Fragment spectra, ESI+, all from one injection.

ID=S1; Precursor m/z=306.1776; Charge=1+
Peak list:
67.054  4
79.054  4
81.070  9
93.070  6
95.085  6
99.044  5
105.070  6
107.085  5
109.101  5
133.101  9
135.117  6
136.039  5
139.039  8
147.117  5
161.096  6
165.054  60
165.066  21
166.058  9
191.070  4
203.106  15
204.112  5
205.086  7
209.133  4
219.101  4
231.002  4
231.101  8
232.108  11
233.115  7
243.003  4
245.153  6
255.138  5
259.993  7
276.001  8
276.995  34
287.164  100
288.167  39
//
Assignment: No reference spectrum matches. Formula: undetermined. Low-mass fragments fit 147.117 C11H15+, 139.039 C7H7O3+, 135.117 C10H15+, 133.101 C10H13+, 109.101 C8H13+, 105.070 C8H9+, 95.085 C7H11+, 93.070 C7H9+, 81.070 C6H9+. tR 0.1 min.

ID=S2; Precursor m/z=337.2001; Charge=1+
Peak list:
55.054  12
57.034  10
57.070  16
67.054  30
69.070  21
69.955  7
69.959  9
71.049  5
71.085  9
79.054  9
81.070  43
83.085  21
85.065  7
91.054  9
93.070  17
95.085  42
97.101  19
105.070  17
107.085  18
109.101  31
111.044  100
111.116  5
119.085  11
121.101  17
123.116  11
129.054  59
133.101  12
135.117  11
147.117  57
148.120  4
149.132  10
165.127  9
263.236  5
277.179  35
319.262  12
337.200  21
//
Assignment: Best ion formula, uncertain: C19H29O5+. tR 0.2 min.
Peak formulas, by exact mass: 55.054 C4H7+ | 57.034 C3H5O+ | 57.070 C4H9+ | 67.054 C5H7+ | 69.070 C5H9+ | 71.049 C4H7O+ | 71.085 C5H11+ | 79.054 C6H7+ | 81.070 C6H9+ | 83.085 C6H11+ | 85.065 C5H9O+ | 91.054 C7H7+ | 93.070 C7H9+ | 95.085 C7H11+ | 97.101 C7H13+ | 105.070 C8H9+ | 107.085 C8H11+ | 109.101 C8H13+ | 111.044 C6H7O2+ | 111.116 C8H15+ | 119.085 C9H11+ | 121.101 C9H13+ | 123.116 C9H15+ | 129.054 C6H9O3+ | 133.101 C10H13+ | 135.117 C10H15+ | 147.117 C11H15+ | 149.132 C11H17+ | 165.127 C11H17O+ | 277.179 C17H25O3+ | 337.200 C19H29O5+ (precursor)

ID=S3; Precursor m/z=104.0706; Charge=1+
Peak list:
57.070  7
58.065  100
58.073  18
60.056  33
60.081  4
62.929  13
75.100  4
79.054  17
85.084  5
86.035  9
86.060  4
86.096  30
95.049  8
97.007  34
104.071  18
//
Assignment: C4H10NO2+; most likely C4H9NO2 as [M+H]+. No structure assigned. tR 0.2 min.

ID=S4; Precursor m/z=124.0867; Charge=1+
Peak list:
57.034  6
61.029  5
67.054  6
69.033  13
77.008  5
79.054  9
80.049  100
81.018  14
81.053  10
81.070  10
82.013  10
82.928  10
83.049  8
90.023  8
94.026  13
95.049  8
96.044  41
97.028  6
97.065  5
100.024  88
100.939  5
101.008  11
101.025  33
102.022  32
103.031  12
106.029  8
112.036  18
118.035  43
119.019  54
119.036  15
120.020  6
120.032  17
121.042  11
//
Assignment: Ion formula C6H10N3+; adduct and structure open. This scan alone may not settle the call. tR 0.2 min.

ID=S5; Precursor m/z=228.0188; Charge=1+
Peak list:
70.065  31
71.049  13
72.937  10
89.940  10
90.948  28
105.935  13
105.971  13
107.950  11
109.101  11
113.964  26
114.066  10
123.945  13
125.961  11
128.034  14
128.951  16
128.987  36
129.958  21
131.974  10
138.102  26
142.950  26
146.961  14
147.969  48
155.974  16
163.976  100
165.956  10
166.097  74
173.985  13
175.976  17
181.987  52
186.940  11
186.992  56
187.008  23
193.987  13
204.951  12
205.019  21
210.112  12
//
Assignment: Likely inorganic or metal-containing ion. tR 0.4 min.

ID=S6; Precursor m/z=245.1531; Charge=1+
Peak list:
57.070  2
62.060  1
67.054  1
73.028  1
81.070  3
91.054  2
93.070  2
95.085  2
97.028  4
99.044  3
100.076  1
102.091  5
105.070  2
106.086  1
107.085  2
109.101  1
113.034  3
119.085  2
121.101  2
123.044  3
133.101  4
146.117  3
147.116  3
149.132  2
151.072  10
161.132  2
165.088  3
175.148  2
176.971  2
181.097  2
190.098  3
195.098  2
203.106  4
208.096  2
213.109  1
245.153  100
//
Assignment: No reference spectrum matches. Formula: undetermined. Losses from the precursor: C3H6 to 203.106. Low-mass fragments fit 161.132 C12H17+, 149.132 C11H17+, 147.116 C11H15+, 133.101 C10H13+, 123.044 C7H7O2+, 121.101 C9H13+, 119.085 C9H11+, 109.101 C8H13+, 107.085 C8H11+, 105.070 C8H9+, 99.044 C5H7O2+, 97.028 C5H5O2+, 95.085 C7H11+, 93.070 C7H9+, 91.054 C7H7+, 81.070 C6H9+, 73.028 C3H5O2+, 67.054 C5H7+, 57.070 C4H9+. Often a marker: 91.054 (benzyl or tropylium); isomers are possible. tR 0.5 min.

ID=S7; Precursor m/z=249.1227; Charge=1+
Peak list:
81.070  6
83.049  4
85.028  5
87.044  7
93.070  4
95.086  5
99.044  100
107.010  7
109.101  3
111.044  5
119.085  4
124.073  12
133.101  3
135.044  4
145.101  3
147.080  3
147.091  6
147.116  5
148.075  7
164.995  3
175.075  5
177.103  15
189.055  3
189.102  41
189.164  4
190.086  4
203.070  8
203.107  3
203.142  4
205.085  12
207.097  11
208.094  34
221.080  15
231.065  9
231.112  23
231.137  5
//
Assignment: Best ion formula, uncertain: C13H17N2O3+. tR 0.5 min.
Peak formulas, by exact mass: 81.070 C6H9+ | 85.028 C4H5O2+ | 87.044 C4H7O2+ | 93.070 C7H9+ | 95.086 C7H11+ | 99.044 C5H7O2+ | 111.044 C6H7O2+ | 135.044 C8H7O2+ | 147.091 C9H11N2+ | 147.116 C11H15+ | 148.075 C9H10NO+ | 175.075 C11H11O2+ | 177.103 C10H13N2O+ | 189.102 C11H13N2O+ | 190.086 C11H12NO2+ | 203.070 C12H11O3+ | 205.085 C12H13O3+ | 231.112 C13H15N2O2+

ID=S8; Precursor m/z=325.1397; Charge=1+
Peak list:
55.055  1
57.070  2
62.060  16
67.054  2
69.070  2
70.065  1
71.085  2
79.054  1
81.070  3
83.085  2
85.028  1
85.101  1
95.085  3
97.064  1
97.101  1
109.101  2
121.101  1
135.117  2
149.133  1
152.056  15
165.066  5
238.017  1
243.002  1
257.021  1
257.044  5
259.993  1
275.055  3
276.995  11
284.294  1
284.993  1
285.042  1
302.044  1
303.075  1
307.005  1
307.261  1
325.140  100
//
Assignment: Ion formula C18H22NaO4+; adduct and structure open. Another ion of the same compound would help confirm this. tR 0.6 min.

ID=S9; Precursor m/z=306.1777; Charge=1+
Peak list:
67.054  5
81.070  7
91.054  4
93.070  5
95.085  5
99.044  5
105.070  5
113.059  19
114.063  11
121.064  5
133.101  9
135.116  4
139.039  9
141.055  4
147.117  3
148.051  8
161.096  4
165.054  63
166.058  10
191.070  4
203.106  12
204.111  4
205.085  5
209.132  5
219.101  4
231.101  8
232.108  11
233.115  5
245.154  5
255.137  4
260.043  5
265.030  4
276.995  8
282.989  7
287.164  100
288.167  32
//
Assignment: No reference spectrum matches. Formula: undetermined. Low-mass fragments fit 139.039 C7H7O3+, 133.101 C10H13+, 113.059 C6H9O2+, 93.070 C7H9+, 81.070 C6H9+. tR 0.8 min.

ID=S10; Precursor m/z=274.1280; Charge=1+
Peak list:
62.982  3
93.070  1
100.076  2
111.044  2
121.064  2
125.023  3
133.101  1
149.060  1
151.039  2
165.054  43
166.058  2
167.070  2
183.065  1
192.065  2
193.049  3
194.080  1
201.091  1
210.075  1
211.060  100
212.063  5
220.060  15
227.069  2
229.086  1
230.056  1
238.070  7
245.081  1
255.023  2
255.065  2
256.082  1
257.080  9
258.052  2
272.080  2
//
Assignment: C12H20NO6+; most likely C12H16O6 as [M+NH4]+. No structure assigned. tR 0.9 min.
Peak formulas, by exact mass: 165.054 C9H9O3+ | 211.060 C10H11O5+

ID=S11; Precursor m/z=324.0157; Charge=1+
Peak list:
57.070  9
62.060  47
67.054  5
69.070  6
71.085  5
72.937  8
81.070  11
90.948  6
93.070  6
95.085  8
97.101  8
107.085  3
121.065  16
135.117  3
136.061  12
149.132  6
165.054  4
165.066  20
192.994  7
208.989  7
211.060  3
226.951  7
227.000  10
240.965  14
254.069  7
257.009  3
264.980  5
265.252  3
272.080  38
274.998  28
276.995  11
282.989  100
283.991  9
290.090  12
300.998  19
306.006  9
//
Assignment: Probably not a sample metabolite as such: iron adduct ion, FeC12H14NO6+. tR 0.9 min.

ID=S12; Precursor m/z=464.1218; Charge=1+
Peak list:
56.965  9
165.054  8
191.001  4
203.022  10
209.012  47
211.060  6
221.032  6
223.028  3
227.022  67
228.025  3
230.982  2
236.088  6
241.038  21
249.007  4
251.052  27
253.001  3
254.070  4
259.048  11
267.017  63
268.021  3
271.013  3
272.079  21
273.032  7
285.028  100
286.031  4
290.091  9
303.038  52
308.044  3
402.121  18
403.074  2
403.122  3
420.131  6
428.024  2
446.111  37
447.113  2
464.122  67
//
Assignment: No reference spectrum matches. Candidate ion formulas, none certain: C18H26NO11S+, score 0.11. Losses from the precursor: H2O to 446.111. tR 0.9 min.

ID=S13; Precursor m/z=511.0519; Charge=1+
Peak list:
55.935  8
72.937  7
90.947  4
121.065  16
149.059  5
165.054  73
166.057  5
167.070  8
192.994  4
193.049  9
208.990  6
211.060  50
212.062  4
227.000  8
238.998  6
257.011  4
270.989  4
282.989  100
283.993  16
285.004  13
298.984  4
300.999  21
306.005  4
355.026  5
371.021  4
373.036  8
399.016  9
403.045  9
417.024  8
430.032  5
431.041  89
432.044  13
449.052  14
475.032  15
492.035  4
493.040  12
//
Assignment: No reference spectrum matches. Formula: undetermined. Losses from the precursor: H2O to 493.040, 2 H2O to 475.032. Low-mass fragments fit 121.065 C8H9O+. tR 1.0 min.

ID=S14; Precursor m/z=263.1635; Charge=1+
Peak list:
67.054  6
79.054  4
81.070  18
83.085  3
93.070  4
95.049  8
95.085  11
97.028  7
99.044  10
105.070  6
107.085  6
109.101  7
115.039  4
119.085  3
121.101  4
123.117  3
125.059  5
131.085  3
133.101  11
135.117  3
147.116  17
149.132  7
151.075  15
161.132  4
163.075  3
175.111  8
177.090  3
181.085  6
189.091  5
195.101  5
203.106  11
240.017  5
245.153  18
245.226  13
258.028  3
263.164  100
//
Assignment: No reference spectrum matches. Formula: undetermined. Losses from the precursor: H2O to 245.153, C5H8 to 195.101. Low-mass fragments fit 161.132 C12H17+, 149.132 C11H17+, 147.116 C11H15+, 135.117 C10H15+, 133.101 C10H13+, 131.085 C10H11+, 125.059 C7H9O2+, 123.117 C9H15+, 121.101 C9H13+, 119.085 C9H11+, 115.039 C5H7O3+, 109.101 C8H13+, 107.085 C8H11+, 105.070 C8H9+, 99.044 C5H7O2+, 97.028 C5H5O2+, 95.085 C7H11+, 95.049 C6H7O+, 93.070 C7H9+, 83.085 C6H11+, 81.070 C6H9+, 79.054 C6H7+, 67.054 C5H7+. tR 1.1 min.

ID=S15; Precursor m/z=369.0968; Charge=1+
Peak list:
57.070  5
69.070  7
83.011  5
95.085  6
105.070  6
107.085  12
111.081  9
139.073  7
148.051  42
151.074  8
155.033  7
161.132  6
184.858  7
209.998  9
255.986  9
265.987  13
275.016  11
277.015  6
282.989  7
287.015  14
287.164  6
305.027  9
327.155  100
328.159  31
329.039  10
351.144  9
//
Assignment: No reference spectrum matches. Formula: undetermined. Low-mass fragments fit 161.132 C12H17+, 111.081 C7H11O+, 107.085 C8H11+, 105.070 C8H9+, 95.085 C7H11+, 69.070 C5H9+, 57.070 C4H9+. tR 1.2 min.

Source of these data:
Organism: Alternaria
Instrument: Q Exactive
Preparation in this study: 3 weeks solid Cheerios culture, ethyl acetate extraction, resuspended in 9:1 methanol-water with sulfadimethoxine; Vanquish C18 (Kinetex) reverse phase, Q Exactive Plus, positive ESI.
Material: fungal culture extract
Method: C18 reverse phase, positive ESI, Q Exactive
Time: 3 weeks
Extract: ethyl acetate
Dataset: Chemical and Genetic Fungal Diversity
